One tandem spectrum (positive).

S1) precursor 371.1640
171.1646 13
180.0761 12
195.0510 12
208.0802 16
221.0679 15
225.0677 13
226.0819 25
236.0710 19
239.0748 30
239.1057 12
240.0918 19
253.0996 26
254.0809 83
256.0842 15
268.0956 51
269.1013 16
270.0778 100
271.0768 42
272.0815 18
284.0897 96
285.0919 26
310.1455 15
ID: Best ion formula, uncertain: C20H23N2O5+. This scan alone may not settle the call. (p = 0.77). RT 332 s.
Peak assignments: 310.1455 C19H20NO3+ loss of CH3NO2; 284.0897 C16H14NO4+ loss of C4H9NO; 271.0768 C19H11O2+; 268.0956 C16H14NO3+; 254.0809 C15H12NO3+; 239.1057 C16H15O2+; 236.0710 C15H10NO2+

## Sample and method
MS platform: maXis
Sample metadata: dose: 10 µM; extract: methanol; run type: standard
Data set: NIH Pharmacologically Active Library
MassIVE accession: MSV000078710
